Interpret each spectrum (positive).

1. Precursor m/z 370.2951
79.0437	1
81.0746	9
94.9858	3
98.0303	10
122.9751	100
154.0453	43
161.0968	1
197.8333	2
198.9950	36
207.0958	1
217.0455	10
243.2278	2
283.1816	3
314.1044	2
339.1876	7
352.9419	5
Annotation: Tentative composition C21H40NO4+. A better scan would help confirm this. Some main peaks are unassigned, so the spectrum may be mixed. RT = 0.0 min

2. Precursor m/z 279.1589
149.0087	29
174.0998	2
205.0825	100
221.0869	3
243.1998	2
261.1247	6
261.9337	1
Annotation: Ion formula C16H23O4+; adduct and structure open. A better scan would help confirm this. Some main peaks are unassigned, so the spectrum may be mixed. RT = 0.3 min

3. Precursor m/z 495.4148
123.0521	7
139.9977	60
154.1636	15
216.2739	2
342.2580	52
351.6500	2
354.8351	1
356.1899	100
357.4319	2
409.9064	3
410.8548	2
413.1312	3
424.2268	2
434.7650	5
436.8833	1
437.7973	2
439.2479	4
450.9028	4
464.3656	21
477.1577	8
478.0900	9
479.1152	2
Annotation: Tentative composition C29H55N2O4+. RT = 0.6 min

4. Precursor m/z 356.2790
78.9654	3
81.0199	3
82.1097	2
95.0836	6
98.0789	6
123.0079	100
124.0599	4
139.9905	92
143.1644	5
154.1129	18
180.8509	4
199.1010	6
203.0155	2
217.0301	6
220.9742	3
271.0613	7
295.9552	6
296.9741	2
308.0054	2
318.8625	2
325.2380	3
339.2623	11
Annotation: Tentative composition C20H38NO4+. RT = 1.0 min

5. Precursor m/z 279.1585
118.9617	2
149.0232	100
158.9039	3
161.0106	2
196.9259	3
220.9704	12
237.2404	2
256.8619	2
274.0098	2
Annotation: C16H23O4+; most likely C16H22O4 as [M+H]+. No structure assigned. (p = 0.96). RT = 1.2 min.
Annotated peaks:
  149.0232 C8H5O3+
Ranked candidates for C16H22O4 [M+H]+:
  Dibutyl phthalate, CCCCOC(=O)c1ccccc1C(=O)OCCCC 0.30
  Diisobutyl phthalate, CC(C)COC(=O)c1ccccc1C(=O)OCC(C)C 0.11
  MEHP, CCCCC(CC)COC(=O)c1ccccc1C(=O)O 0.08
  Octyl hydrogen phthalate, CCCCCCCCOC(=O)c1ccccc1C(=O)O 0.05
  something else 0.46

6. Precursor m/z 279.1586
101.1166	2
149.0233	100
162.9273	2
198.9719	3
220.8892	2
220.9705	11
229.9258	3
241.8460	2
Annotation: C16H23O4+; most likely C16H22O4 as [M+H]+. No structure assigned. Class: Benzene and substituted derivatives. (p = 0.90). RT = 1.6 min.
Annotated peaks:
  149.0233 C8H5O3+
Ranked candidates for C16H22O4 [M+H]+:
  Dibutyl phthalate, CCCCOC(=O)c1ccccc1C(=O)OCCCC 0.30
  Diisobutyl phthalate, CC(C)COC(=O)c1ccccc1C(=O)OCC(C)C 0.08
  MEHP, CCCCC(CC)COC(=O)c1ccccc1C(=O)O 0.05
  Octyl hydrogen phthalate, CCCCCCCCOC(=O)c1ccccc1C(=O)O 0.05
  something else 0.52

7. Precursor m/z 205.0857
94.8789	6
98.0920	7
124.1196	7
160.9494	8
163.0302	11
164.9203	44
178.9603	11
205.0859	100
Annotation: Reads as inorganic or metal-containing ion. A better scan would help confirm this. (p = 0.78). RT = 1.8 min

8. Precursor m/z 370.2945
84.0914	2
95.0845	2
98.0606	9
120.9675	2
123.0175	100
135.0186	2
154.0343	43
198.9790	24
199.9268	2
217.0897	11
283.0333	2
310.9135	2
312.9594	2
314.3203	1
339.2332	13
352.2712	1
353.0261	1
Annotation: Tentative composition C21H40NO4+. A better scan would help confirm this. Some main peaks are unassigned, so the spectrum may be mixed. RT = 1.8 min

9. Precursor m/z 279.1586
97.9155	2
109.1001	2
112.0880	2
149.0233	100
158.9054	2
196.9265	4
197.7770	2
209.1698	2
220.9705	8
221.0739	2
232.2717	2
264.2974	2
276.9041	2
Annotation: C16H23O4+; most likely C16H22O4 as [M+H]+. No structure assigned. Class: Benzene and substituted derivatives. (p = 0.95). RT = 2.0 min.
Annotated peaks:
  149.0233 C8H5O3+
Ranked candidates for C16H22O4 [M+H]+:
  Dibutyl phthalate, CCCCOC(=O)c1ccccc1C(=O)OCCCC 0.30
  Diisobutyl phthalate, CC(C)COC(=O)c1ccccc1C(=O)OCC(C)C 0.11
  MEHP, CCCCC(CC)COC(=O)c1ccccc1C(=O)O 0.08
  Octyl hydrogen phthalate, CCCCCCCCOC(=O)c1ccccc1C(=O)O 0.05
  something else 0.46

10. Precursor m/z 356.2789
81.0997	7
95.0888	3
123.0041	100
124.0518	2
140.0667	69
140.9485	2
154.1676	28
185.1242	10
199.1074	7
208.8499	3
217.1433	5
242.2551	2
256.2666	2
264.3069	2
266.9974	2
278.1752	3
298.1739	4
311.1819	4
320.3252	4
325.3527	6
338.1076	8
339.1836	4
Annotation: Tentative composition C20H38NO4+. Some main peaks are unassigned, so the spectrum may be mixed. RT = 2.2 min

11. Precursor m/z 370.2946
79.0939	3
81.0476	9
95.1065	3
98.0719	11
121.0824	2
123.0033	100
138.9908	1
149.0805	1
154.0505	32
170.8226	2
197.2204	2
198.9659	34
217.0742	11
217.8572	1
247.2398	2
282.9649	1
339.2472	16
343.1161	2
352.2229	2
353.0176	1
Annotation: Tentative composition C21H40NO4+. A better scan would help confirm this. Some main peaks are unassigned, so the spectrum may be mixed. RT = 2.4 min

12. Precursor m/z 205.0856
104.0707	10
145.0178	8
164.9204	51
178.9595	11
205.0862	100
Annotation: Reads as inorganic or metal-containing ion. A better scan would help confirm this. (p = 0.78). RT = 2.5 min

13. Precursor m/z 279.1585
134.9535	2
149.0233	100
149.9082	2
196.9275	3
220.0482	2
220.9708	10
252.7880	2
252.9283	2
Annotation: C16H23O4+; most likely C16H22O4 as [M+H]+. No structure assigned. (p = 0.96). RT = 2.6 min.
Annotated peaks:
  149.0233 C8H5O3+
Ranked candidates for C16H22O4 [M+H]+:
  Dibutyl phthalate, CCCCOC(=O)c1ccccc1C(=O)OCCCC 0.30
  Diisobutyl phthalate, CC(C)COC(=O)c1ccccc1C(=O)OCC(C)C 0.11
  MEHP, CCCCC(CC)COC(=O)c1ccccc1C(=O)O 0.08
  Octyl hydrogen phthalate, CCCCCCCCOC(=O)c1ccccc1C(=O)O 0.05
  something else 0.46

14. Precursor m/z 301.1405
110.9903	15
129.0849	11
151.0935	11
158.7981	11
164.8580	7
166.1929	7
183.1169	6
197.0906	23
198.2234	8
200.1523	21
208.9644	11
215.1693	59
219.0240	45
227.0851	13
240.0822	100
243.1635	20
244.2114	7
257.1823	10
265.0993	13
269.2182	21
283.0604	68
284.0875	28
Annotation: Tentative composition C16H22NaO4+. Another ion of the same compound would help confirm this. Some main peaks are unassigned, so the spectrum may be mixed. RT = 2.7 min

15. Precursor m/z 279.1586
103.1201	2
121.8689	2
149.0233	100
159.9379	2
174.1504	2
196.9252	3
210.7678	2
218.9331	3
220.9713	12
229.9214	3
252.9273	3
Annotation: C16H23O4+; most likely C16H22O4 as [M+H]+. No structure assigned. A better scan would help confirm this. (p = 0.76). RT = 3.2 min.
Annotated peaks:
  149.0233 C8H5O3+
Ranked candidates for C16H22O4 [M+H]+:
  Dibutyl phthalate, CCCCOC(=O)c1ccccc1C(=O)OCCCC 0.24
  Diisobutyl phthalate, CC(C)COC(=O)c1ccccc1C(=O)OCC(C)C 0.06
  Octyl hydrogen phthalate, CCCCCCCCOC(=O)c1ccccc1C(=O)O 0.05
  something else 0.65

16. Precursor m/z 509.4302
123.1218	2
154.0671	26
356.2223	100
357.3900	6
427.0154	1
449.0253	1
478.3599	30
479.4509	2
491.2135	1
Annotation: Tentative composition C30H57N2O4+. A better scan would help confirm this. Some main peaks are unassigned, so the spectrum may be mixed. RT = 3.5 min

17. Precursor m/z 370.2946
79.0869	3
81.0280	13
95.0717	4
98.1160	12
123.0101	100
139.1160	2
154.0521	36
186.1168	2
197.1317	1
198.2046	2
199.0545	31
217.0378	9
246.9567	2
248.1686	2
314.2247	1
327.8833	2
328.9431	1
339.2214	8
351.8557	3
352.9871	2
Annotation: Tentative composition C21H40NO4+. A better scan would help confirm this. Some main peaks are unassigned, so the spectrum may be mixed. RT = 3.6 min

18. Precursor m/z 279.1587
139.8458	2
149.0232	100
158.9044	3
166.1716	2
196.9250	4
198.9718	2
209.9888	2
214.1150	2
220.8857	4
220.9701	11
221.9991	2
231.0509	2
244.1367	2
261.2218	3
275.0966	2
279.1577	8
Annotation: C16H23O4+; most likely C16H22O4 as [M+H]+. No structure assigned. (p = 0.94). RT = 3.6 min.
Annotated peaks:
  149.0232 C8H5O3+
  279.1577 C16H23O4+ (precursor)
Ranked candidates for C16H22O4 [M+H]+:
  Dibutyl phthalate, CCCCOC(=O)c1ccccc1C(=O)OCCCC 0.30
  Diisobutyl phthalate, CC(C)COC(=O)c1ccccc1C(=O)OCC(C)C 0.11
  MEHP, CCCCC(CC)COC(=O)c1ccccc1C(=O)O 0.08
  Octyl hydrogen phthalate, CCCCCCCCOC(=O)c1ccccc1C(=O)O 0.05
  something else 0.46

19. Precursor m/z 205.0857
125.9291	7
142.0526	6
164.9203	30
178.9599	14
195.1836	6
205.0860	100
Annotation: Tentative composition C12H13O3+. A better scan would help confirm this. RT = 3.6 min

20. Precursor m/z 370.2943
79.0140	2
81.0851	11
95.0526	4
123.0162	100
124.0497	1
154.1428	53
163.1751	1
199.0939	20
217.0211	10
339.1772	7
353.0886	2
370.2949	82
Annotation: Tentative composition C21H40NO4+. A better scan would help confirm this. Some main peaks are unassigned, so the spectrum may be mixed. RT = 4.0 min

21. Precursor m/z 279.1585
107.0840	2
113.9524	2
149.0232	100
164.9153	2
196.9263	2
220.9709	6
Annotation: C16H23O4+; most likely C16H22O4 as [M+H]+. No structure assigned. Class: Benzene and substituted derivatives. (p = 0.96). RT = 4.0 min.
Annotated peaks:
  149.0232 C8H5O3+
Ranked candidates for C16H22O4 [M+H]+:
  Dibutyl phthalate, CCCCOC(=O)c1ccccc1C(=O)OCCCC 0.30
  Diisobutyl phthalate, CC(C)COC(=O)c1ccccc1C(=O)OCC(C)C 0.11
  MEHP, CCCCC(CC)COC(=O)c1ccccc1C(=O)O 0.08
  Octyl hydrogen phthalate, CCCCCCCCOC(=O)c1ccccc1C(=O)O 0.05
  something else 0.46

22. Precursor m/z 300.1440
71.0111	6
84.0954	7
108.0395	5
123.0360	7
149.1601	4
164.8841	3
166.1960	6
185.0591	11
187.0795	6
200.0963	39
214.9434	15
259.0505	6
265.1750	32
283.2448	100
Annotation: Tentative composition C14H22NO6+. A better scan would help confirm this. Some main peaks are unassigned, so the spectrum may be mixed. RT = 4.1 min

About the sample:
Mass spectrometer: LTQ Velos ETD
Run type: blank
Method: LC-MS/MS lipidomics, positive mode
Study: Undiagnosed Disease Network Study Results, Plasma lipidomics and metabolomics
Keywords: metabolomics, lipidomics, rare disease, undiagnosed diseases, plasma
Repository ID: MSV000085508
